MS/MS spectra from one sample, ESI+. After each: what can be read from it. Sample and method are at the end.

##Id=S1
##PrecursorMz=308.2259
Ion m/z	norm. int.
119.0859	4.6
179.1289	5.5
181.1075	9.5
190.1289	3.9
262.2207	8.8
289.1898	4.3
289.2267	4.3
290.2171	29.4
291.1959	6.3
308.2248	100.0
Ion formula probably C18H30NO3+. This scan alone may not settle the call. Retention 4.3 min.

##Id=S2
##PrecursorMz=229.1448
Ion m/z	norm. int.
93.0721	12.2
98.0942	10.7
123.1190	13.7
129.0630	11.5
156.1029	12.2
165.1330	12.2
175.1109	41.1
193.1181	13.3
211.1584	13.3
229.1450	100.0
Likely formula C12H20O4 ([M+H]+, ion C12H21O4+). Retention 4.3 min.

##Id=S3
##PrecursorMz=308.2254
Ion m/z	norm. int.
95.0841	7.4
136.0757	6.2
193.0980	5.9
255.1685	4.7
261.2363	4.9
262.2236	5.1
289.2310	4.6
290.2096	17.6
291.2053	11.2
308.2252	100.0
Ion formula C18H30NO3+; adduct and structure open. This scan alone may not settle the call. Retention 4.4 min.

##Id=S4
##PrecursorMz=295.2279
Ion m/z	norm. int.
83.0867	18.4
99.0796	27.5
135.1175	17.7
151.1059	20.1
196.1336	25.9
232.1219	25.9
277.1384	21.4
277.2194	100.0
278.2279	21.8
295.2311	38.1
Ion formula C18H31O3+; adduct and structure open. Much of the strong signal is not assigned to this ion. Retention 4.4 min.

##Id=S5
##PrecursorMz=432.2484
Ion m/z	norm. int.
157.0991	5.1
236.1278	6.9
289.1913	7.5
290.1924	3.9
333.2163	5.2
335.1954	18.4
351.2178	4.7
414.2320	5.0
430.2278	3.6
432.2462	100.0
Ion formula probably C21H35N3NaO5+. This scan alone may not settle the call. (p = 0.70). Retention 4.4 min.

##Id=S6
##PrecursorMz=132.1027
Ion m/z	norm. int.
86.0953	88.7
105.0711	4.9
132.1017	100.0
Ion formula C6H14NO2+; adduct and structure open. This scan alone may not settle the call. Retention 4.4 min.

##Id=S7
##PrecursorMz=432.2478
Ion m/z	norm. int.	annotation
133.1042	6.4
211.1318	5.7
289.1948	9.6
335.1949	19.6	C16H28N2NaO4+ (C5H7NO lost)
414.2409	8.4	C21H33N3NaO4+ (H2O lost)
430.2202	7.2
430.2697	6.3
430.2890	7.2
430.3353	6.4
432.2463	100.0	precursor
Ion formula probably C21H35N3NaO5+. This scan alone may not settle the call. (p = 0.77). Retention 4.4 min.

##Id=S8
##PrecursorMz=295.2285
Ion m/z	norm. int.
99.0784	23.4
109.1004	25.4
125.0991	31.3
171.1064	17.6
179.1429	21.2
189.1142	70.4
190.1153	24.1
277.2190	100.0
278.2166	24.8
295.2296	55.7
Ion formula C18H31O3+; adduct and structure open. Much of the strong signal is not assigned to this ion. Retention 4.4 min.

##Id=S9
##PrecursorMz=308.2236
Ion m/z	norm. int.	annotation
122.0973	2.3	C8H12N+
136.0770	2.4	C8H10NO+
179.1316	5.5
182.1186	21.9	C10H16NO2+
183.1228	2.9
273.1721	3.8
289.1835	3.1
290.2139	22.2	C18H28NO2+ (H2O lost)
291.2108	6.2
308.2244	100.0	precursor
Likely formula C18H29NO3 ([M+H]+, ion C18H30NO3+). (p = 0.81). Retention 4.5 min.

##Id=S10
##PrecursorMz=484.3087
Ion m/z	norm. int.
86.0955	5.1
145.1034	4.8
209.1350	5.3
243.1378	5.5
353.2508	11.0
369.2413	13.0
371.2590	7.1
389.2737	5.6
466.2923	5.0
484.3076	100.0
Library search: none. No confident formula. By mass alone: 86.0955 C5H12N+. Retention 4.5 min.

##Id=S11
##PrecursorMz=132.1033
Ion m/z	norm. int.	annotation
75.0638	8.0
86.0959	100.0	C5H12N+ (CH2O2 lost)
91.0562	6.9
113.9654	4.2
132.1022	97.4	precursor
Likely formula C6H13NO2 ([M+H]+, ion C6H14NO2+). Class: Carboxylic acids and derivatives. (p = 0.76). Retention 4.5 min.

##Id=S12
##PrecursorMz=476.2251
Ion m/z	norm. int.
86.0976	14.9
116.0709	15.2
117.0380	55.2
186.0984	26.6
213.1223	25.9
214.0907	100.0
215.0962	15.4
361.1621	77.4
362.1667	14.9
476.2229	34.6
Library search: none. No confident formula. By mass alone: 116.0709 C5H10NO2+, 86.0976 C5H12N+. Retention 4.5 min.

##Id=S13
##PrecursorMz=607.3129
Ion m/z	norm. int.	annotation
180.1042	100.0	C10H14NO2+
181.1060	6.5
301.1563	6.4	C17H21N2O3+
303.1730	69.7	C17H23N2O3+
304.1754	10.8
315.1385	6.7	C22H19O2+
317.1499	12.2
482.2270	9.1	C26H32N3O6+
605.3002	7.3
607.3118	33.3	precursor
Likely formula C33H42N4O7 ([M+H]+, ion C33H43N4O7+). (p = 0.86). Retention 4.5 min.

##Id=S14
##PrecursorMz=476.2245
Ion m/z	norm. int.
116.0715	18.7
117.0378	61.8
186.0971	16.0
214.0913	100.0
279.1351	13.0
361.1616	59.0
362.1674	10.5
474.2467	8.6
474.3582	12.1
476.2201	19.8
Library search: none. No confident formula. By mass alone: 116.0715 C5H10NO2+. Retention 4.5 min.

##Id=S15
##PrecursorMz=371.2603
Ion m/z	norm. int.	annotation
133.1027	5.7	C10H13+
145.1032	8.1	C11H13+
159.1197	8.7
213.1641	5.8	C16H21+
245.1542	5.7	C16H21O2+
335.2363	9.1	C24H31O+ (2 H2O lost)
353.2485	22.3	C24H33O2+ (H2O lost)
354.2509	9.4
355.2673	15.6
371.2603	100.0	precursor
Likely formula C24H38O5 ([M+H-2H2O]+, ion C24H35O3+). (p = 0.71). Retention 4.5 min.

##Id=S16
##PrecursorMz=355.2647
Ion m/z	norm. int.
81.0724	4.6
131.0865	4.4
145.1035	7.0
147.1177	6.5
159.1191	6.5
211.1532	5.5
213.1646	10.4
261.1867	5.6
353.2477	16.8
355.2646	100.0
Ion formula C24H35O2+; adduct and structure open. Retention 4.6 min.

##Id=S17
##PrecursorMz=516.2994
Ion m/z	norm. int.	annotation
229.1607	36.5	C16H21O+
230.1209	31.4	C11H20NO2S+
337.2603	47.7
413.2694	48.4	C26H37O4+
415.2726	37.5	C22H39O7+
462.2669	100.0
480.2849	66.1
481.2725	37.9
498.2935	25.3	C26H44NO6S+ (H2O lost)
499.2919	25.6
Ion formula probably C26H46NO7S+. (p = 0.82). Retention 4.6 min.

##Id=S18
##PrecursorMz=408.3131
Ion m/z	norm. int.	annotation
259.1737	12.5
353.2480	31.9
355.2650	100.0	C24H35O2+ (2 H2O + NH3 lost)
356.2693	13.7
370.2519	16.6
371.2556	26.0
373.2728	82.4	C24H37O3+ (H2O + NH3 lost)
374.2822	15.3
406.2747	19.8
408.3155	13.3	precursor
Likely formula C24H38O4 ([M+NH4]+, ion C24H42NO4+). (p = 0.78). Retention 4.7 min.
Ranked candidates for C24H38O4 [M+NH4]+: 3a,7k-chenodeoxy-cholic-acid, CC(CCC(=O)O)C1CCC2C3C(=O)CC4CC(O)CCC4(C)C3CCC12C: 0.26; 7alpha-hydroxy-3-oxo-5beta-cholan-24-oate, CC(CCC(=O)O)C1CCC2C3C(O)CC4CC(=O)CCC4(C)C3CCC12C: 0.13; 12alpha-hydroxy-3-oxo-5beta-cholan-24-oate, CC(CCC(=O)O)C1CCC2C3CCC4CC(=O)CCC4(C)C3CC(O)C12C: 0.03; not listed: 0.58

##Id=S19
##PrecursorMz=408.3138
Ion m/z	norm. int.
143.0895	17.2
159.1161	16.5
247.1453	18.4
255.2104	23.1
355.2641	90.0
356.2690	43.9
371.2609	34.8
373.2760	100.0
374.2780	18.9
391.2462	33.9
Ion formula C24H42NO4+; adduct and structure open. Retention 4.7 min.

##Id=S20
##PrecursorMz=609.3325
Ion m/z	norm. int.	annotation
124.0764	15.8	C7H10NO+
164.0728	9.5	C9H10NO2+
180.1042	100.0	C10H14NO2+
181.1086	18.6
287.1415	8.2	C16H19N2O3+
303.1720	78.2	C17H23N2O3+
304.1722	11.8	C21H22NO+
484.2413	10.0
607.3110	12.3
609.3315	26.3	precursor
Likely formula C33H44N4O7 ([M+H]+, ion C33H45N4O7+). (p = 0.83). Retention 4.7 min.
Ranked candidates for C33H44N4O7 [M+H]+: CCC1=C(C)C(Cc2[nH]c(Cc3[nH]c(CC4NC(=O)C(C)=C4CCO)c(C)c3CCC(=O)O)c(CCC(=O)O)c2C)NC1=O: 0.30; CC=C1C(=O)NC(Cc2[nH]c(Cc3[nH]c(=CC4NC(=O)C(C)C4CC)c(=CO)c3CCC(=O)O)c(CCC(=O)O)c2C)C1C: 0.04; CCC1C(=O)NC(Cc2[nH]c(Cc3[nH]c(C=C4NC(=O)C(C)C4CC)c(C)c3CCC(=O)O)c(CCC(=O)O)c2C)C1=CO: 0.04; not listed: 0.62

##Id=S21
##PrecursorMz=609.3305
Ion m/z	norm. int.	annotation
124.0775	7.7	C7H10NO+
164.0724	13.3	C9H10NO2+
180.1039	100.0	C10H14NO2+
181.1075	12.4
303.1724	78.0	C17H23N2O3+
304.1748	13.2
347.1623	4.8	C18H23N2O5+
484.2466	21.3
607.3116	7.7
609.3246	30.4	precursor
Likely formula C33H44N4O7 ([M+H]+, ion C33H45N4O7+). Class: Tetrapyrroles and derivatives. (p = 0.84). Retention 4.7 min.
Ranked candidates for C33H44N4O7 [M+H]+: CCC1=C(C)C(Cc2[nH]c(Cc3[nH]c(CC4NC(=O)C(C)=C4CCO)c(C)c3CCC(=O)O)c(CCC(=O)O)c2C)NC1=O: 0.30; CC=C1C(=O)NC(Cc2[nH]c(Cc3[nH]c(=CC4NC(=O)C(C)C4CC)c(=CO)c3CCC(=O)O)c(CCC(=O)O)c2C)C1C: 0.04; CCC1C(=O)NC(Cc2[nH]c(Cc3[nH]c(C=C4NC(=O)C(C)C4CC)c(C)c3CCC(=O)O)c(CCC(=O)O)c2C)C1=CO: 0.04; not listed: 0.62

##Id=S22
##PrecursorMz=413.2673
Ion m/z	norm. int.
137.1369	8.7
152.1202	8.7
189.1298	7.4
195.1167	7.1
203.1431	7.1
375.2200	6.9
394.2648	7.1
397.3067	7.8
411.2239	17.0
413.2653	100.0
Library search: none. No confident formula. Retention 4.7 min.

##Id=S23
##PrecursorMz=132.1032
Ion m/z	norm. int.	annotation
86.0968	61.6	C5H12N+ (CH2O2 lost)
90.9435	3.4
132.1019	100.0	precursor
Tentatively Leucine, CC(C)CC(N)C(=O)O or a related isomer (C6H13NO2, [M+H]+). Class: Carboxylic acids and derivatives. This scan alone may not settle the call. (p = 0.57). Retention 4.8 min.
Ranked candidates for C6H13NO2 [M+H]+: Leucine, CC(C)CC(N)C(=O)O: 0.57; Isoleucine, CCC(C)C(N)C(=O)O: 0.06; not listed: 0.37

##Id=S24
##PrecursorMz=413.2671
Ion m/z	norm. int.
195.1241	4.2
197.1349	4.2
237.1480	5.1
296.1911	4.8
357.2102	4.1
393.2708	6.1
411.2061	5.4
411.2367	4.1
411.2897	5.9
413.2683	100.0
Ion formula probably C24H38NaO4+. This scan alone may not settle the call. Retention 4.8 min.

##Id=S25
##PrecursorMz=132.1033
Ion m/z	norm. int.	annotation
86.0961	95.9	C5H12N+ (CH2O2 lost)
87.0998	12.8
95.9363	3.1
112.0307	5.9
113.9594	5.9
132.1021	100.0	precursor
Tentatively Leucine, CC(C)CC(N)C(=O)O or a related isomer (C6H13NO2, [M+H]+). (p = 0.61). Retention 4.8 min.
Ranked candidates for C6H13NO2 [M+H]+: Leucine, CC(C)CC(N)C(=O)O: 0.61; Isoleucine, CCC(C)C(N)C(=O)O: 0.07; not listed: 0.32

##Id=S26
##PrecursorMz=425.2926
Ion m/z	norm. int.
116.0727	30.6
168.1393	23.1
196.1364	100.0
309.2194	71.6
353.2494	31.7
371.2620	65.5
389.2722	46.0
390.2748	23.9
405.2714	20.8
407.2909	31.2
Ion formula probably C24H41O6+. Retention 4.8 min.

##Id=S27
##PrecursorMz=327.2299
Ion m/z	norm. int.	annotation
116.0716	34.7	C5H10NO2+
117.0726	7.1
143.0839	6.2
168.1389	33.3	C10H18NO+
169.1423	15.2
196.1336	100.0	C11H18NO2+
197.1399	19.1
229.1586	8.1	C16H21O+ (CH10N2O3 lost)
325.2068	28.2
327.2316	23.9	precursor
Likely formula C17H30N2O4 ([M+H]+, ion C17H31N2O4+). This scan alone may not settle the call. (p = 0.75). Retention 4.8 min.

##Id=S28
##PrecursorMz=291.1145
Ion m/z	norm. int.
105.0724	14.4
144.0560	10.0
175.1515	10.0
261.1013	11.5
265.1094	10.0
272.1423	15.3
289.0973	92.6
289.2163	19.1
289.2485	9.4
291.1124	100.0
Ion formula probably C18H15N2O2+. Retention 4.8 min.

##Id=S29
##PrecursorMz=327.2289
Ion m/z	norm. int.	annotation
116.0701	24.4	C5H10NO2+
168.1415	53.4
169.0995	7.5	C8H13N2O2+
196.1355	100.0	C11H18NO2+
197.1358	16.2
229.1600	7.9	C16H21O+ (CH10N2O3 lost)
291.1991	7.5
309.2190	9.6	C17H29N2O3+ (H2O lost)
311.2211	8.1
325.2060	17.5
Likely formula C17H30N2O4 ([M+H]+, ion C17H31N2O4+). This scan alone may not settle the call. (p = 0.75). Retention 4.8 min.

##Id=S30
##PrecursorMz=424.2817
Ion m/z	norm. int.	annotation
116.0704	16.9	C5H10NO2+
168.1393	59.9	C10H18NO+
196.1339	100.0	C11H18NO2+
197.1394	26.1
225.1707	16.2
309.2185	78.1	C17H29N2O3+
353.2519	39.3
371.2592	41.1
422.2871	14.2
424.2762	20.2
Ion formula probably C22H38N3O5+. (p = 0.58). Retention 4.8 min.

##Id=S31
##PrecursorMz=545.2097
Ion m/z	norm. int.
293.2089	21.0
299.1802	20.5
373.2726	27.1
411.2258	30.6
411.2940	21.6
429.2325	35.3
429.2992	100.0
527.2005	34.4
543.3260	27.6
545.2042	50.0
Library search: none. No confident formula. Losses from the precursor: H2O to 527.2005. Retention 4.8 min.

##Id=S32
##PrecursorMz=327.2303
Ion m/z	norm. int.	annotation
83.0490	13.7	C5H7O+
109.1044	17.2
116.0692	34.8
139.1117	12.1	C9H15O+
168.1399	80.2	C10H18NO+
169.1435	13.5
196.1357	100.0	C11H18NO2+
197.1402	38.0
279.2366	11.9
310.2225	15.0
Likely formula C17H30N2O4 ([M+H]+, ion C17H31N2O4+). This scan alone may not settle the call. (p = 0.75). Retention 4.8 min.

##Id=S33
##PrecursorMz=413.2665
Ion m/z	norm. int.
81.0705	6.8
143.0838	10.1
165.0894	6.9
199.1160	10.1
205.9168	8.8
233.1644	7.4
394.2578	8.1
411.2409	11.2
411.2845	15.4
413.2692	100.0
Ion formula probably C24H38NaO4+. This scan alone may not settle the call. Retention 4.8 min.

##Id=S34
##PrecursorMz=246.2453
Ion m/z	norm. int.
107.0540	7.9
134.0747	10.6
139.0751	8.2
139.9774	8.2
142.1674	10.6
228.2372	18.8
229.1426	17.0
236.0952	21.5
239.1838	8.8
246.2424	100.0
Ion formula probably C14H32NO2+. This scan alone may not settle the call. Retention 4.8 min.

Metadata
Source: Mus musculus
MS platform: maXis
Method: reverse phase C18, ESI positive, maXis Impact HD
Treatment: high-fat diet
Time: 11 months
Extract: ethanol-water (9:1)
Genotype: Cd8a knockout
Strain: C57Bl/6
Health: obese, CD8KO
Antibiotics: none
Material: feces
Project: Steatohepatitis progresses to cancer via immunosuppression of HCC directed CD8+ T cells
